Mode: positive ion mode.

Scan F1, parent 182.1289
182.1290 100 C9H16N3O+ (precursor)
155.1179 16 C8H15N2O+ (loss of HCN)
112.9669 10
111.0922 9 C6H11N2+ (loss of C3H5NO)
97.0765 8 C5H9N2+ (loss of C4H7NO)
152.1181 7 C8H14N3+ (loss of CH2O)
164.1183 7 C9H14N3+ (loss of H2O)
123.0919 7
137.1070 6 C8H13N2+ (loss of CH3NO)
155.1544 6
83.0611 5 C4H7N2+ (loss of C5H9NO)
84.0813 5 C5H10N+ (loss of C4H6N2O)
176.9806 4
124.0866 4 C6H10N3+ (loss of C3H6O)
165.1028 4 C9H13N2O+ (loss of NH3)
125.1073 4 C7H13N2+ (loss of C2H3NO)
158.9726 4
109.0763 4 C6H9N2+ (loss of C3H7NO)
Annotation: C9H16N3O+; most likely C9H15N3O as [M+H]+. No structure assigned. Estimated probability 0.80. RT = 0.5 min

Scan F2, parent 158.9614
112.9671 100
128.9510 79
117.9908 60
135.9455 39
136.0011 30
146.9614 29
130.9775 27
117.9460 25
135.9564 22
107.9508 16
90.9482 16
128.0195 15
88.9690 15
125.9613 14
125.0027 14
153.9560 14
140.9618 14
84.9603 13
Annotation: Reads as inorganic or metal-containing ion. Estimated probability 0.80. RT = 0.5 min

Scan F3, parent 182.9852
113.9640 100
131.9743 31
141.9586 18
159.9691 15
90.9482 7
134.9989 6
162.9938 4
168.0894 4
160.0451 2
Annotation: Reads as inorganic or metal-containing ion. Estimated probability 0.80. RT = 0.5 min

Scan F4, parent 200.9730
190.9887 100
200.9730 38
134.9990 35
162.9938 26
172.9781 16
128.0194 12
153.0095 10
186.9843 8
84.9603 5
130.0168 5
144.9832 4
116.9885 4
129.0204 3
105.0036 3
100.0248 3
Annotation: Likely calcium adduct ion: CaC8H3NO3+. Estimated probability 0.93. RT = 0.5 min

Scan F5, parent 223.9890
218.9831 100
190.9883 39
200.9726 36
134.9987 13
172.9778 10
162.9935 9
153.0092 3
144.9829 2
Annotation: Reads as metal adduct ion. Estimated probability 0.58. RT = 0.5 min

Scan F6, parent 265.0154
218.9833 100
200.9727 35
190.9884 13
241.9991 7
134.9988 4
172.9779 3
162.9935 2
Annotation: Reads as metal adduct ion. Estimated probability 0.66. RT = 0.5 min

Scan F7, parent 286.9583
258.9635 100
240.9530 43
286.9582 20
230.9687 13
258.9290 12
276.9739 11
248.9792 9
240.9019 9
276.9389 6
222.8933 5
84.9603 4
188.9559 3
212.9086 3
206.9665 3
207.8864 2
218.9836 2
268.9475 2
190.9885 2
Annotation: Reads as inorganic or metal-containing ion. Estimated probability 0.80. RT = 0.5 min

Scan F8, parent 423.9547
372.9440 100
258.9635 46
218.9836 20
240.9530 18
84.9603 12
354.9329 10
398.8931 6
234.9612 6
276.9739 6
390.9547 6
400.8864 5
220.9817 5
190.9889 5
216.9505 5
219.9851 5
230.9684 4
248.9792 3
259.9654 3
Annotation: Reads as inorganic or metal-containing ion. Estimated probability 0.80. RT = 0.6 min

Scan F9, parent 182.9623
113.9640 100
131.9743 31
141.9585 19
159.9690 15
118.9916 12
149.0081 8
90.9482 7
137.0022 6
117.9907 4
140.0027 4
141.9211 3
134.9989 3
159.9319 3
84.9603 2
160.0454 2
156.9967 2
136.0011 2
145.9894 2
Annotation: Reads as inorganic or metal-containing ion. A better scan would help confirm this. Estimated probability 0.78. RT = 0.6 min

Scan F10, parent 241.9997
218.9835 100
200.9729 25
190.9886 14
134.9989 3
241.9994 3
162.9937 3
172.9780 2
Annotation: Reads as inorganic or metal-containing ion. Estimated probability 0.80. RT = 0.6 min

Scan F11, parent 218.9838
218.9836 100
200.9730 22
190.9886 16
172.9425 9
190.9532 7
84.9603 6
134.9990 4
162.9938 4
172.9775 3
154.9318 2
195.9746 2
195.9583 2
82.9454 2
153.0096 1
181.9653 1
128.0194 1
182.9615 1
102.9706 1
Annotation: Reads as inorganic or metal-containing ion. Estimated probability 0.80. RT = 0.6 min

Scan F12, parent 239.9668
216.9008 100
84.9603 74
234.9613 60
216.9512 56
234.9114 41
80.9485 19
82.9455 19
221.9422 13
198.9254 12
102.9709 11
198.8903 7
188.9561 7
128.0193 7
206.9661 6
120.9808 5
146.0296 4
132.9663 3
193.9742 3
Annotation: Reads as inorganic or metal-containing ion. Estimated probability 0.80. RT = 0.6 min

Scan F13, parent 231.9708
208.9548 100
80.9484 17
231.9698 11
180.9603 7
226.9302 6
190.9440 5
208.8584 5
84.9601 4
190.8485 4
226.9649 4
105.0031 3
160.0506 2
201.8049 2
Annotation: Reads as inorganic or metal-containing ion. Estimated probability 0.80. RT = 0.6 min

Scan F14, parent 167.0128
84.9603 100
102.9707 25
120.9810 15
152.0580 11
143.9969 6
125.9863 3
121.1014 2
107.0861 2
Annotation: Reads as inorganic or metal-containing ion. Estimated probability 0.80. RT = 0.6 min

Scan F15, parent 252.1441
252.1441 100 C10H22NO6+ (precursor)
104.1074 95 C5H14NO+ (loss of C5H8O5)
132.1021 17 C6H14NO2+ (loss of C4H8O4)
228.9232 14
220.1180 10 C9H18NO5+ (loss of CH4O)
84.0814 9 C5H10N+ (loss of C5H12O6)
86.0970 7 C5H12N+ (loss of C5H10O6)
80.9484 5
210.9133 4
202.1076 4
172.0964 3
234.1329 3
136.0621 3
111.0444 3
129.1025 3
97.0287 3
101.0603 2
160.0970 2
Annotation: Tentative composition C10H22NO6+. Estimated probability 0.63. RT = 0.6 min

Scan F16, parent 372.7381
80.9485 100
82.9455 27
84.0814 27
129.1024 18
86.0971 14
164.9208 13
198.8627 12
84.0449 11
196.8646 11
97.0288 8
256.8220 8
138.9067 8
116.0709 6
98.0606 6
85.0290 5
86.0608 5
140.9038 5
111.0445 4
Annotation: Fragments with one fitting formula: 129.1024 C6H13N2O+, 116.0709 C5H10NO2+, 98.0606 C5H8NO+, 97.0288 C5H5O2+, 86.0971 C5H12N+, 84.0814 C5H10N+, 84.0449 C4H6NO+. Often a marker: 84.0814 (lysine or pipecolate immonium); isomers are possible. No confident formula. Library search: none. RT = 0.6 min

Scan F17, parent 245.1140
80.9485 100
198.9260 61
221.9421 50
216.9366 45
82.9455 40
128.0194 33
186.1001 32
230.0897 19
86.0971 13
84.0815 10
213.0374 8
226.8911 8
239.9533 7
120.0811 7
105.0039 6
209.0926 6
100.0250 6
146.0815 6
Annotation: Likely palythine, COC1C(=N)CC(O)(CO)CC1=NCC(=O)O (C10H16N2O5, [M+H]+). RT = 0.6 min

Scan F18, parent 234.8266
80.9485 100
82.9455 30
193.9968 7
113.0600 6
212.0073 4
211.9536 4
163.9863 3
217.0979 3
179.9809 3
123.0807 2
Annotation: Reads as inorganic or metal-containing ion. Estimated probability 0.80. RT = 0.7 min

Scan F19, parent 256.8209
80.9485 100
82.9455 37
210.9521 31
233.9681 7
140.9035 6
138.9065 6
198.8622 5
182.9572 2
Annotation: Reads as inorganic or metal-containing ion. Estimated probability 0.80. RT = 0.7 min

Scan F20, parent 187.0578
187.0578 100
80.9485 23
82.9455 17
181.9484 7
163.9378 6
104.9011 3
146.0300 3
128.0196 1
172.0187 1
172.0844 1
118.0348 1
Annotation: Tentative composition C6H12NaO5+. Another ion of the same compound would help confirm this. RT = 0.7 min

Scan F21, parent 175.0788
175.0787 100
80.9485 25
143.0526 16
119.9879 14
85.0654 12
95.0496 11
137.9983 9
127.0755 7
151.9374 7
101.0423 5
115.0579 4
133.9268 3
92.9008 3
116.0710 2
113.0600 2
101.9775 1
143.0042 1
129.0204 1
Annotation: Tentative composition C8H15O2S+. Another ion of the same compound would help confirm this. RT = 0.8 min

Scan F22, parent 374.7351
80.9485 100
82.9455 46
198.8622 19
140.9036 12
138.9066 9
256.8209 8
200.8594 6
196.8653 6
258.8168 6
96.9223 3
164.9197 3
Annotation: Reads as inorganic or metal-containing ion. Estimated probability 0.80. RT = 0.8 min

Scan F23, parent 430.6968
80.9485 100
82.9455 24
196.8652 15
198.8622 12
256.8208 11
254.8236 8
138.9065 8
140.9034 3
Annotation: Reads as inorganic or metal-containing ion. Estimated probability 0.80. RT = 0.8 min

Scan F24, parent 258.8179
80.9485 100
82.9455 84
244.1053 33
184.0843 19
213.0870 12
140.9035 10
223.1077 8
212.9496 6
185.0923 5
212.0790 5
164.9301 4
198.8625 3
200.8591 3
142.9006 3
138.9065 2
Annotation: Reads as inorganic or metal-containing ion. A better scan would help confirm this. Estimated probability 0.78. RT = 0.8 min

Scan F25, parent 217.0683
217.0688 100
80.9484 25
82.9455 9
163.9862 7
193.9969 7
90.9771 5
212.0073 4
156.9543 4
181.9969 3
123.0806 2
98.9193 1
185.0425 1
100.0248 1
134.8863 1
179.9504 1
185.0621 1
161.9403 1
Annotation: Reads as inorganic or metal-containing ion. Estimated probability 0.80. RT = 0.8 min

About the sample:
Source given for the study: environmental samples
MS platform: Q Exactive
Material: seawater dissolved organic matter
Method: positive mode
Extract: PPL solid-phase extraction
Study: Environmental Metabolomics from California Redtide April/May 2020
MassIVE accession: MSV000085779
